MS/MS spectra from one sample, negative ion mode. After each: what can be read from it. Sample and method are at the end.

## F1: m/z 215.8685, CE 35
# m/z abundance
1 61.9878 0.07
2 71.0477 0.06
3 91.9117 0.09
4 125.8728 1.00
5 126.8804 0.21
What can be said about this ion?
Likely inorganic or metal-containing ion. It comes off at 2.8 min.

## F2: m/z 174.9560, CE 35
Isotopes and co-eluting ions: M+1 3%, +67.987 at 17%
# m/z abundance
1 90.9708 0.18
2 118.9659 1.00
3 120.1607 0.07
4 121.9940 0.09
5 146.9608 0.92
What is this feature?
Likely calcium adduct ion: CaC3H3O6-. It comes off at 2.9 min.

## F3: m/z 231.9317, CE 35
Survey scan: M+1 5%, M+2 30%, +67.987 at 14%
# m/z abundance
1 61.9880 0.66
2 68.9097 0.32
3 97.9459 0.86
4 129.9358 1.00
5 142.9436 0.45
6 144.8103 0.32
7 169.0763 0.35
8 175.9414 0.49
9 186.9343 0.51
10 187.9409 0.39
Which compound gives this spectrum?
Likely inorganic or metal-containing ion. It comes off at 2.9 min.

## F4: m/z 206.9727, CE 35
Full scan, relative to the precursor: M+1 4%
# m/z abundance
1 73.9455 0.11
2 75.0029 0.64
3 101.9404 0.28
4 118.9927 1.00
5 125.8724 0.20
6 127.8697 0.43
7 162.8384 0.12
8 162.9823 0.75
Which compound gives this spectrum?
Likely inorganic or metal-containing ion. It comes off at 2.9 min.

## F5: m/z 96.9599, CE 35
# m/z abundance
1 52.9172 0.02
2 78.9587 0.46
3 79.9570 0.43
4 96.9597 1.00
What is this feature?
Likely inorganic or metal-containing ion. A better scan would help confirm this. It comes off at 2.9 min.

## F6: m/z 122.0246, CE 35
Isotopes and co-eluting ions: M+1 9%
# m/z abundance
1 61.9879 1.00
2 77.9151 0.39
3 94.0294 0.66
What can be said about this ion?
Tentative composition C6H4NO2-. A better scan would help confirm this. Much of the strong signal is not assigned to this ion. It comes off at 2.9 min.

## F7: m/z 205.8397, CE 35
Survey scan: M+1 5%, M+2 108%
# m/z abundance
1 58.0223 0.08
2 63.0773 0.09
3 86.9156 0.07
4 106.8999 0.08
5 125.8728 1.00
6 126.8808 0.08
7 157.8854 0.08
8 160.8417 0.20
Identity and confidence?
Likely inorganic or metal-containing ion. It comes off at 2.9 min.

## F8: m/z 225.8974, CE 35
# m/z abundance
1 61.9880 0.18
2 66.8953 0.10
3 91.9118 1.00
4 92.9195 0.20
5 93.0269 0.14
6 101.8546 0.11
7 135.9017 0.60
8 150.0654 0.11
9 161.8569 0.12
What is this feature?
Likely inorganic or metal-containing ion. It comes off at 2.9 min.

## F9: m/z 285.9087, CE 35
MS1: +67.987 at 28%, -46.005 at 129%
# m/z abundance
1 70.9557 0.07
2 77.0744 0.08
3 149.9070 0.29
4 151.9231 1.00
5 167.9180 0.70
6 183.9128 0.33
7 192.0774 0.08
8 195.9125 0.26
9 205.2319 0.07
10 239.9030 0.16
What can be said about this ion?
Likely inorganic or metal-containing ion. It comes off at 2.9 min.

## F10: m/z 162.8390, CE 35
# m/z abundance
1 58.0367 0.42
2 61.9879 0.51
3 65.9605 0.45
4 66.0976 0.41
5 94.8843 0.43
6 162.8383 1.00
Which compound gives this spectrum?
Likely inorganic or metal-containing ion. It comes off at 2.9 min.

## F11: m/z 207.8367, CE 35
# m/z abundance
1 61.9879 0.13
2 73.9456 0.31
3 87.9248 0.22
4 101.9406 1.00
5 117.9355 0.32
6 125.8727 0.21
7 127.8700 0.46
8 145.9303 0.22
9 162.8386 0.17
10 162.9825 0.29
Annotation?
Likely inorganic or metal-containing ion. The spectrum may be mixed. It comes off at 2.9 min.

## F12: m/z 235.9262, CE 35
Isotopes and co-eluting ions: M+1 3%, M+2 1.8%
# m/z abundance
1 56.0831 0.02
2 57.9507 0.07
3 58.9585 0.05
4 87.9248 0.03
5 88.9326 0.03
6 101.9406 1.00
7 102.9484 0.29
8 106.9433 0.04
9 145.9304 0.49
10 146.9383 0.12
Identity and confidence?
Likely inorganic or metal-containing ion. It comes off at 2.9 min.

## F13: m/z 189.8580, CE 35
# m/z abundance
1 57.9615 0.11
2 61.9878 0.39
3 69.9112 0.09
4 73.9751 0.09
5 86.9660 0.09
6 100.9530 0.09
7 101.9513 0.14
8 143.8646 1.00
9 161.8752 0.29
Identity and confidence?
Likely inorganic or metal-containing ion. It comes off at 2.9 min.

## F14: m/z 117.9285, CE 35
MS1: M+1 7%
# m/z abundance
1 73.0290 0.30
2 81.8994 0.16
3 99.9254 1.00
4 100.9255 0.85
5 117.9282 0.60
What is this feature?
Likely inorganic or metal-containing ion. It comes off at 2.9 min.

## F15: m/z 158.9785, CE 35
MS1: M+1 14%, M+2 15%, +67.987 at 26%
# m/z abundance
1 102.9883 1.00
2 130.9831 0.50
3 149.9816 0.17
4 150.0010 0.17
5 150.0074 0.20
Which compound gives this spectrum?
Likely magnesium adduct ion: MgC3H3O6-. A better scan would help confirm this. It comes off at 2.9 min.

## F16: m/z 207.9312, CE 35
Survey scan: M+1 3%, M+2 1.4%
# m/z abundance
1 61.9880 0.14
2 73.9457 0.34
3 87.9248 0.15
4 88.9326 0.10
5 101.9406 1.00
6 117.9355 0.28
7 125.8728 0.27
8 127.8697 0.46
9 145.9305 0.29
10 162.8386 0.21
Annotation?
Likely inorganic or metal-containing ion. It comes off at 2.9 min.

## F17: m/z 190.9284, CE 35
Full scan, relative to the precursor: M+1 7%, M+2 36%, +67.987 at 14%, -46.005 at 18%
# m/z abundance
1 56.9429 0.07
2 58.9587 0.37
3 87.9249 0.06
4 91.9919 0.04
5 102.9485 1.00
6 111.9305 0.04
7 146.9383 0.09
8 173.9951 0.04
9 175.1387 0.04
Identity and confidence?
Likely inorganic or metal-containing ion. It comes off at 2.9 min.

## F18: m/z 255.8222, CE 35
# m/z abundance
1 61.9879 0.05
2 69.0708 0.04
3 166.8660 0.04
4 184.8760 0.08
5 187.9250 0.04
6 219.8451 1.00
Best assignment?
Likely inorganic or metal-containing ion. A better scan would help confirm this. It comes off at 2.9 min.

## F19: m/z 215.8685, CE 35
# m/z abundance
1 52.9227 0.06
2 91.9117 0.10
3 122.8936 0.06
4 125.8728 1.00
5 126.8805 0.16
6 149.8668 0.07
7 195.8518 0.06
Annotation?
Likely inorganic or metal-containing ion. It comes off at 2.9 min.

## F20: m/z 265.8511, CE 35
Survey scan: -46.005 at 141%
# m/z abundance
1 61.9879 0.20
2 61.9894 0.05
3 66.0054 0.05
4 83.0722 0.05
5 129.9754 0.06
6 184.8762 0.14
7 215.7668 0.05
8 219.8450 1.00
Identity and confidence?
Likely inorganic or metal-containing ion. A better scan would help confirm this. It comes off at 2.9 min.

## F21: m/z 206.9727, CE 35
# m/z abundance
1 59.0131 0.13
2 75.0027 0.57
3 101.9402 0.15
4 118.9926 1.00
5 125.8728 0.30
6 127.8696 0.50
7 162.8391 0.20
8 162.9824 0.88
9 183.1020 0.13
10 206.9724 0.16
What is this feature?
Likely inorganic or metal-containing ion. It comes off at 3.0 min.

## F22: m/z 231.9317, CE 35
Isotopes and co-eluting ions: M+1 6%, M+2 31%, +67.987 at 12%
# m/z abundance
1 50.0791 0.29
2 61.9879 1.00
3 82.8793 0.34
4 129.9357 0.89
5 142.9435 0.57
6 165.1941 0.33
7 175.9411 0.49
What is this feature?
Likely inorganic or metal-containing ion. It comes off at 3.0 min.

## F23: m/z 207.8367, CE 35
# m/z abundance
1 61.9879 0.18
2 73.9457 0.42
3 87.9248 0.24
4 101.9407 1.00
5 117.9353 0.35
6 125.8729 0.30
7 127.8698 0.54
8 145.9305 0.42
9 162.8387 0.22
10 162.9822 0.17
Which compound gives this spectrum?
Likely inorganic or metal-containing ion. The spectrum may be mixed. It comes off at 3.0 min.

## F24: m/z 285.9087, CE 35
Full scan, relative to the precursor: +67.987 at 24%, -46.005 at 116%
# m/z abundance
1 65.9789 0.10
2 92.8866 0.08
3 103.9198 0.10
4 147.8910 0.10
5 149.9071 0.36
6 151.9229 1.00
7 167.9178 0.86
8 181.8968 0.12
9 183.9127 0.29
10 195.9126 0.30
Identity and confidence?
Likely inorganic or metal-containing ion. It comes off at 3.0 min.

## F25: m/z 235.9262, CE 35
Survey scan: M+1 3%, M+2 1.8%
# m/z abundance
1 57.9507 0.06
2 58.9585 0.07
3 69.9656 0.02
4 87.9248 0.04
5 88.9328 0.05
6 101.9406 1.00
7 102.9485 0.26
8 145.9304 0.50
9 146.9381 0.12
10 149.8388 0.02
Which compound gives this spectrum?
Likely inorganic or metal-containing ion. It comes off at 3.0 min.

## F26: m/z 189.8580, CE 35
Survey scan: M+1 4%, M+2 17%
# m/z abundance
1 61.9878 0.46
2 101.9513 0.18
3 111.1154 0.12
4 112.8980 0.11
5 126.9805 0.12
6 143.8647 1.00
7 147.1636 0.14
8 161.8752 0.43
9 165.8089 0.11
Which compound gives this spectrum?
Likely inorganic or metal-containing ion. A better scan would help confirm this. It comes off at 3.0 min.

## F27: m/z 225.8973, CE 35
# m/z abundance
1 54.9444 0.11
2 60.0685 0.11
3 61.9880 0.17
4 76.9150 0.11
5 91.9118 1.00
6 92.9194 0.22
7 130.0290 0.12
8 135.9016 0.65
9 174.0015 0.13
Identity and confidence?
Likely inorganic or metal-containing ion. It comes off at 3.0 min.

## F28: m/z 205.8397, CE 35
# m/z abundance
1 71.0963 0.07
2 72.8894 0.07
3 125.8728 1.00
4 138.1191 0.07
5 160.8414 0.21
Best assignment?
Likely inorganic or metal-containing ion. It comes off at 3.0 min.

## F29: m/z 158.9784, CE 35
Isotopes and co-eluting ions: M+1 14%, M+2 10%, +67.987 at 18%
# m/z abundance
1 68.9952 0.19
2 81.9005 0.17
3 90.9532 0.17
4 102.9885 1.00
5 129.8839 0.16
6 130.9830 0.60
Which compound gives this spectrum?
Likely magnesium adduct ion: MgC3H3O6-. A better scan would help confirm this. It comes off at 3.0 min.

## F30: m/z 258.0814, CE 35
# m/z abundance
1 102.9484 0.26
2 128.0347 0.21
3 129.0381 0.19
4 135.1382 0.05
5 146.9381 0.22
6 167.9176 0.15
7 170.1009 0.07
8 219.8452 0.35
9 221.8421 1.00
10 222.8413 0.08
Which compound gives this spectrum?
Ion formula C10H13N2O6-; adduct and structure open. What was isolated is the M+1 isotope of that ion. The spectrum may be mixed. It comes off at 3.0 min.

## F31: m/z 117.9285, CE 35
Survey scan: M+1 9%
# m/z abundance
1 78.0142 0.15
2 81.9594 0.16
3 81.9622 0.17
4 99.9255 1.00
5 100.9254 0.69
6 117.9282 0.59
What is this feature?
Likely inorganic or metal-containing ion. It comes off at 3.0 min.

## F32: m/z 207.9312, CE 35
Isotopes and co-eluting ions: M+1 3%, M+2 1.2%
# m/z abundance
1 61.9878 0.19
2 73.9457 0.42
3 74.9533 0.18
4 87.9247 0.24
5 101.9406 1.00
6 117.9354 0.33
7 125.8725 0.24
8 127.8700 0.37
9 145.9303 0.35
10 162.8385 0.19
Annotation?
Likely inorganic or metal-containing ion. It comes off at 3.0 min.

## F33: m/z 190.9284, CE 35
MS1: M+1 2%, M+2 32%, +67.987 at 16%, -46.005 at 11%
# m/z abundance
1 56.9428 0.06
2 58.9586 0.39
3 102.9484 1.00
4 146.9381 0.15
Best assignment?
Likely inorganic or metal-containing ion. It comes off at 3.0 min.

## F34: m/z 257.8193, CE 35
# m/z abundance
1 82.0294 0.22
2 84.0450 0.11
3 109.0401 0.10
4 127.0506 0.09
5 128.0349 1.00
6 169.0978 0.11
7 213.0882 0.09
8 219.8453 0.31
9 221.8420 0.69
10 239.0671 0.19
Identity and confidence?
Likely inorganic or metal-containing ion. A better scan would help confirm this. The spectrum may be mixed. It comes off at 3.0 min.

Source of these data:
Organism or sample type: Vibrio cholerae
Mass spectrometer: Thermo Fusion Orbitrap
Study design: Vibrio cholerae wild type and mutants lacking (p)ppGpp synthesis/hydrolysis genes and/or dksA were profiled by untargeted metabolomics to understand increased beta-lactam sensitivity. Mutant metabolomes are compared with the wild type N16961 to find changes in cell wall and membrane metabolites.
This injection: method: rp neg; strain: N16961 background; material: bacterial cells; factor: mutanat; sample source: Bacterial origin
Study: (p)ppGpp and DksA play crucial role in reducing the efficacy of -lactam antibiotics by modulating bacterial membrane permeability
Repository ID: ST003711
